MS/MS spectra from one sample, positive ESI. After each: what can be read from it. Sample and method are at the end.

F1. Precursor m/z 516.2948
• 462.2688 188 C26H40NO4S+ (loss of 3 H2O)
• 338.2506 137
• 337.2502 392 C24H33O+ (loss of C2H13NO6S)
• 319.2388 220 C24H31+ (loss of C2H15NO7S)
• 287.1754 156
• 260.1803 239
• 259.1784 999
• 227.1463 123 C13H23OS+
• 208.0620 266 C7H14NO4S+
• 199.1468 226 C15H19+
• 159.1160 144 C12H15+
• 146.0963 414 C10H12N+
• 126.0218 445 C2H8NO3S+
• 112.1120 548 C7H14N+
-> C26H46NO7S+; most likely C26H45NO7S as [M+H]+. No structure assigned. Likely class: Steroids and steroid derivatives. This scan alone may not settle the call. Estimated probability 0.85. It comes off at 307 s.
Candidates for C26H45NO7S [M+H]+, with the chance of each: CC(CCC(=O)NCCS(=O)(=O)O)C1CCC2C3(O)CCC4CC(O)CCC4(C)C3CC(O)C12C (8%); taurohyocholic acid, CC(CCC(=O)NCCS(=O)(=O)O)C1CCC2C3C(O)C(O)C4CC(O)CCC4(C)C3CCC12C (3%); none of these (89%)

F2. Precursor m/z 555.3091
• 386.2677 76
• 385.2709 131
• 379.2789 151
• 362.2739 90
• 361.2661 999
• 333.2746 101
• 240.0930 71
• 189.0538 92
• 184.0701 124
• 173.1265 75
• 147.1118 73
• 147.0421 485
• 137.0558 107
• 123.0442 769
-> Losses from the precursor: C6H8O6 to 379.2789. Fragments with one fitting formula: 147.1118 C6H15N2O2+. No formula scored well. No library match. It comes off at 381 s.

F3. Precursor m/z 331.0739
• 229.0493 143 C13H9O4+ (loss of C3H6N2S)
• 228.0490 999 C13H10NOS+ (loss of C3H5NO3)
• 212.0757 41
• 200.0532 84 C12H10NS+ (loss of C4H5NO4)
• 200.0324 48 C11H6NO3+ (loss of C5H9NOS)
• 195.0624 47
• 194.0528 91
• 183.0662 49
• 182.0605 210 C12H8NO+ (loss of C4H7NO3S)
• 166.0664 83
• 120.0841 41
• 115.0482 52
• 109.1001 44
• 91.0565 44
-> Best ion formula, uncertain: C16H15N2O4S+. Estimated probability 0.64. It comes off at 297 s.

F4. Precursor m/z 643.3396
• 643.3443 107 C34H52NaO10+ (precursor)
• 469.3158 56
• 468.3260 317
• 467.3168 999
• 317.2503 58
• 315.2325 38
• 201.1035 38
• 199.0219 53
• 198.9983 43
• 191.1095 43
• 151.0758 90 C9H11O2+
• 151.0521 43
• 129.0654 32
• 120.0779 34
-> Best ion formula, uncertain: C34H52NaO10+. This scan alone may not settle the call. Estimated probability 0.70. It comes off at 361 s.

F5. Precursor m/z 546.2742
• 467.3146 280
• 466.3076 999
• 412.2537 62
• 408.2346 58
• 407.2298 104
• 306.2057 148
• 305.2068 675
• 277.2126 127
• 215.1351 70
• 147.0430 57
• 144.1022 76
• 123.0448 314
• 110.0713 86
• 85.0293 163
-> C26H44NO9S+; most likely C26H43NO9S as [M+H]+. No structure assigned. Much of the strong signal is not assigned to this ion. It comes off at 313 s.

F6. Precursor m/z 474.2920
• 261.1297 112
• 246.1421 252
• 230.1576 106
• 228.0421 398 C13H8O4+•
• 219.1491 191 C13H19N2O+
• 218.1495 999 C9H20N3O3+
• 161.0920 104 C6H13N2O3+
• 159.1137 97 C7H15N2O2+
• 147.1125 123 C6H15N2O2+
• 120.0761 106 C3H10N3O2+
• 116.0696 642 C5H10NO2+
• 105.0702 111 C8H9+
• 95.0840 122
• 86.0966 662 C5H12N+
-> C26H40N3O5+; most likely C26H39N3O5 as [M+H]+. No structure assigned. Likely class: Carboxylic acids and derivatives. This scan alone may not settle the call. Estimated probability 0.80. It comes off at 320 s.

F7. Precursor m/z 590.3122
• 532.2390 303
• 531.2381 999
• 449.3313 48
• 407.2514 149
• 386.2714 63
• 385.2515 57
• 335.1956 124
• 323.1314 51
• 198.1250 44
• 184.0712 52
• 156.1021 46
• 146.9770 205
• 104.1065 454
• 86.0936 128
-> Losses from the precursor: C3H9N to 531.2381. Fragments with one fitting formula: 104.1065 C5H14NO+. Often a marker: 104.1065 (choline); isomers are possible. No formula scored well. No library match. It comes off at 387 s.

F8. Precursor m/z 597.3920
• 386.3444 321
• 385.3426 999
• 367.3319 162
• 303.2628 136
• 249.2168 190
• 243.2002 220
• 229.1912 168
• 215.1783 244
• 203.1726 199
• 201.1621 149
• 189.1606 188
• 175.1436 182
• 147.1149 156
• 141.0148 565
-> No formula scored well. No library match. It comes off at 373 s.

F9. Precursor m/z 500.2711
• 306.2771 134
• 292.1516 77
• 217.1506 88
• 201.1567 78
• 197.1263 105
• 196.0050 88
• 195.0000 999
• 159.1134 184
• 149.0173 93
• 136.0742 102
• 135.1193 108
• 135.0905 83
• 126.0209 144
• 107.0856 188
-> Best ion formula, uncertain: C23H44NNaO7P+. This scan alone may not settle the call. It comes off at 367 s.

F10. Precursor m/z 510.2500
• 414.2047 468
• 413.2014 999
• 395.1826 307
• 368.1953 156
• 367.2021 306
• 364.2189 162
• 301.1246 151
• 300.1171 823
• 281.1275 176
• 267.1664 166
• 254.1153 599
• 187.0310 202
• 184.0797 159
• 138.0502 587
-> Candidate ion formulas, none certain: C26H40NO7S+, score 0.11. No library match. It comes off at 340 s.

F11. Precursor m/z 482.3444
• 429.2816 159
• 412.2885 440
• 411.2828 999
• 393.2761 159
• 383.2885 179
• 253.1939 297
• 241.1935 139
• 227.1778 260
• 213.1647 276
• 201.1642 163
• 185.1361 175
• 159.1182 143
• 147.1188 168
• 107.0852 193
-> Best ion formula, uncertain: C27H48NO6+. This scan alone may not settle the call. Much of the strong signal is not assigned to this ion. It comes off at 342 s.

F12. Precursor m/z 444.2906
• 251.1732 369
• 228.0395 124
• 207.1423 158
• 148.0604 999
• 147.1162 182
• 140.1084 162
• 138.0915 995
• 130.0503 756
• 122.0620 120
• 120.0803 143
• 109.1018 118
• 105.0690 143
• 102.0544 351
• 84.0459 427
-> Fragments with one fitting formula: 147.1162 C11H15+, 130.0503 C5H8NO3+, 120.0803 C8H10N+, 109.1018 C8H13+, 102.0544 C4H8NO2+. No formula scored well. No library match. It comes off at 310 s.

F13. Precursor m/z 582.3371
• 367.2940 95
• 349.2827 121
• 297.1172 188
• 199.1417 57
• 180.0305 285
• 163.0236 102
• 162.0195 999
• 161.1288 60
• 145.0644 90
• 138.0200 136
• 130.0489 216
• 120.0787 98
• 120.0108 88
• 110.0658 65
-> No formula scored well. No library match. It comes off at 329 s.

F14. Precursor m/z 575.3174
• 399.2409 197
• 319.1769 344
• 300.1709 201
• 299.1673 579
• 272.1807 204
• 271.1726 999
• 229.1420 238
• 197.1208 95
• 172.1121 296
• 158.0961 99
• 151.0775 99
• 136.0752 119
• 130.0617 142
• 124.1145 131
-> Fragments with one fitting formula: 172.1121 C12H14N+, 158.0961 C11H12N+. No formula scored well. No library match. It comes off at 358 s.

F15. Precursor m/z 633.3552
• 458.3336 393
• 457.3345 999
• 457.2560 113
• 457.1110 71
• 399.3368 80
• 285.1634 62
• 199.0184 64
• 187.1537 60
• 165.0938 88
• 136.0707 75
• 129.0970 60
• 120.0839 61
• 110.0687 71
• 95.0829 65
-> Best ion formula, uncertain: C33H54NaO10+. This scan alone may not settle the call. It comes off at 371 s.

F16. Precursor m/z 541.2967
• 457.3015 90 C27H41N2O4+ (loss of C2N2O2)
• 439.2958 90 C27H39N2O3+ (loss of C2H2N2O3)
• 426.2366 134 C24H32N3O4+ (loss of C5H9NO2)
• 279.1671 418
• 252.1775 199
• 251.1726 999
• 235.1376 128
• 233.1605 97 C9H21N4O3+
• 207.1463 173
• 148.0033 83
• 140.1102 97
• 138.0902 748 C8H12NO+
• 120.0808 208 C8H10N+
• 116.0724 215
-> Best ion formula, uncertain: C29H41N4O6+. Estimated probability 0.74. It comes off at 307 s.

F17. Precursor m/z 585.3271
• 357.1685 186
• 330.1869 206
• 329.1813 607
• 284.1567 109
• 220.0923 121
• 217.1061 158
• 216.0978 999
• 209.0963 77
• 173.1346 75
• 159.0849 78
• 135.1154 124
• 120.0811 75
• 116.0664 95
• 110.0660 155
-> Fragments with one fitting formula: 120.0811 C8H10N+. No formula scored well. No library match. It comes off at 313 s.

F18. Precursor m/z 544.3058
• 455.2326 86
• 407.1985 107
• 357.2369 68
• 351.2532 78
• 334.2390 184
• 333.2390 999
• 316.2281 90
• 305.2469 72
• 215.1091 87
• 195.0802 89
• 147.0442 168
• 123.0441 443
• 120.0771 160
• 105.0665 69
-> No formula scored well. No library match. It comes off at 351 s.

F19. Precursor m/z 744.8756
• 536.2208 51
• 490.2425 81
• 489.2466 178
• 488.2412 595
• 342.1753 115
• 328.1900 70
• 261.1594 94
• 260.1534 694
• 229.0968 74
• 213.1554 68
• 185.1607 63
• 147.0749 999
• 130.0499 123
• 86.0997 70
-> Fragments with one fitting formula: 147.0749 C5H11N2O3+, 130.0499 C5H8NO3+. No formula scored well. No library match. It comes off at 307 s.

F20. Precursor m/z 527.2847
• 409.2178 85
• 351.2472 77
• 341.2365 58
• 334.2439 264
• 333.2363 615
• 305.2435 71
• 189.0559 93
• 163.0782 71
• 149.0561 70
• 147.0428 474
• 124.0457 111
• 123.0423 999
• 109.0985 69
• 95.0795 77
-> Best ion formula, uncertain: C27H43O10+. The call may need more than this one scan. Much of the strong signal is not assigned to this ion. It comes off at 351 s.

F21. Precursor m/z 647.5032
• 335.2174 89
• 298.2479 70
• 297.2434 283 C18H33O3+
• 280.2303 193
• 279.2296 999 C18H31O2+
• 261.2180 254
• 243.2184 61
• 199.0219 80 C8H7O6+
• 179.1467 63
• 173.1270 70
• 161.1324 72 C12H17+
• 137.1291 81
• 109.1058 93
• 95.0887 61
-> Best ion formula, uncertain: C36H71O9+. Estimated probability 0.57. It comes off at 370 s.

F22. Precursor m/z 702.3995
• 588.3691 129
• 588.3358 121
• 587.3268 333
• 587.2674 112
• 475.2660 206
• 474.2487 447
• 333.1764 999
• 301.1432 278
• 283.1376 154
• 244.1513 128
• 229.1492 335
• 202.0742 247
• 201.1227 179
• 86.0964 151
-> Fragments with one fitting formula: 86.0964 C5H12N+. Often a marker: 86.0964 (leucine or isoleucine immonium); isomers are possible. No formula scored well. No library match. It comes off at 354 s.

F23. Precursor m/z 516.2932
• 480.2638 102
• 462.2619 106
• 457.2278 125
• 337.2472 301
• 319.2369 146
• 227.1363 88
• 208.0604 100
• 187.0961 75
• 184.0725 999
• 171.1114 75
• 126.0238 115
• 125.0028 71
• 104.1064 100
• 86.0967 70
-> Losses from the precursor: 3 H2O to 462.2619. Fragments with one fitting formula: 104.1064 C5H14NO+, 86.0967 C5H12N+. No formula scored well. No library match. It comes off at 384 s.

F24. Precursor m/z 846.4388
• 438.1943 26
• 437.1897 269 C33H25O+
• 417.2095 72
• 416.2082 256
• 415.2062 989 C31H27O+
• 397.1968 27
• 295.1094 25
• 282.1417 91
• 281.1323 325 C22H17+
• 147.0612 29
• 136.0776 32
• 135.0789 320 C9H11O+
• 120.0863 91
• 119.0839 999
-> Best ion formula, uncertain: C48H64NO12+. This ion alone may not settle the call. Estimated probability 0.75. It comes off at 360 s.

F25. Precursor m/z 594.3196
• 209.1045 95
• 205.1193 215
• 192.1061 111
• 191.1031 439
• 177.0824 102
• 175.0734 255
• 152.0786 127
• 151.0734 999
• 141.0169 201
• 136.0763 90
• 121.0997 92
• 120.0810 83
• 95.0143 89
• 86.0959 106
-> Fragments with one fitting formula: 136.0763 C8H10NO+, 120.0810 C8H10N+, 86.0959 C5H12N+. No formula scored well. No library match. It comes off at 363 s.

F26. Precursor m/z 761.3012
• 477.1761 23
• 476.1645 95 C22H26N3O9+
• 475.1644 375
• 300.1337 165
• 299.1331 999
• 287.1332 22
-> [M+H]+ of C39H44N4O12; a weak lead is Bilirubin glucuronide, C=CC1=C(C)C(=Cc2[nH]c(Cc3[nH]c(C=C4NC(=O)C(C)=C4C=C)c(C)c3CCC(=O)O)c(CCC(=O)OC3OC(C(=O)O)C(O)C(O)C3O)c2C)NC1=O or something close to it. Likely class: Tetrapyrroles and derivatives. Estimated probability 0.52. It comes off at 342 s.
Candidates for C39H44N4O12 [M+H]+, with the chance of each: Bilirubin glucuronide, C=CC1=C(C)C(=Cc2[nH]c(Cc3[nH]c(C=C4NC(=O)C(C)=C4C=C)c(C)c3CCC(=O)O)c(CCC(=O)OC3OC(C(=O)O)C(O)C(O)C3O)c2C)NC1=O (23%); mono(glucosyluronic acid)bilirubin, C=CC1=C(C)C(=Cc2[nH]c(Cc3[nH]c(C=C4NC(=O)C(C)=C4C=C)c(C)c3CCC(=O)OC3OC(C(=O)O)C(O)C(O)C3O)c(CCC(=O)O)c2C)NC1=O (21%); C=CC1=C(C)C(=Cc2[nH]c(Cc3[nH]c(C=C4NC(=O)C(C)=C4C=C)c(C)c3CCC(=O)O)c(CCC(=O)OC3C(O)C(O)OC(C(=O)O)C3O)c2C)NC1=O (3%); C=CC1=C(C)C(=Cc2[nH]c(Cc3[nH]c(C=C4NC(=O)C(C)=C4C=C)c(C)c3CCC(=O)O)c(CCC(=O)OC3C(O)OC(C(=O)O)C(O)C3O)c2C)NC1=O (3%); none of these (50%)

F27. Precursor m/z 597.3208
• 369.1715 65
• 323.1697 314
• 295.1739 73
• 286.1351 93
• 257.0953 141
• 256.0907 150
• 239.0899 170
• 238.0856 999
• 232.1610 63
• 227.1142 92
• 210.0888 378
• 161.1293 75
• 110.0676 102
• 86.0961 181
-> Fragments with one fitting formula: 86.0961 C5H12N+. Often a marker: 86.0961 (leucine or isoleucine immonium); isomers are possible. No formula scored well. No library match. It comes off at 326 s.

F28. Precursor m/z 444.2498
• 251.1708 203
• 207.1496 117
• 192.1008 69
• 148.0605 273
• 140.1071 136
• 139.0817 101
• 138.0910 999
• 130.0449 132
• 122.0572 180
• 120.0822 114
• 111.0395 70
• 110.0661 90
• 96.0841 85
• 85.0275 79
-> No formula scored well. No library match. It comes off at 309 s.

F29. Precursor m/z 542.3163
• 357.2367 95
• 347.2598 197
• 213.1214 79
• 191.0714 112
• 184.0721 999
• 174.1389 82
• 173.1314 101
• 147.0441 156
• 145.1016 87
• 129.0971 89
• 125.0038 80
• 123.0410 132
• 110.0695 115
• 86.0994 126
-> Fragments with one fitting formula: 145.1016 C11H13+. No formula scored well. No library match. It comes off at 367 s.

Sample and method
Source: Mus musculus
Mass spectrometer: maXis
Health: healthy
Method: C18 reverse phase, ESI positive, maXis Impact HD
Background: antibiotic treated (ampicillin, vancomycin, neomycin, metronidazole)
Material: ileum
Treatment: vehicle gavage
Extract: methanol-water (7:3)
Data set: Antibiotic Mice All Tissue
Repository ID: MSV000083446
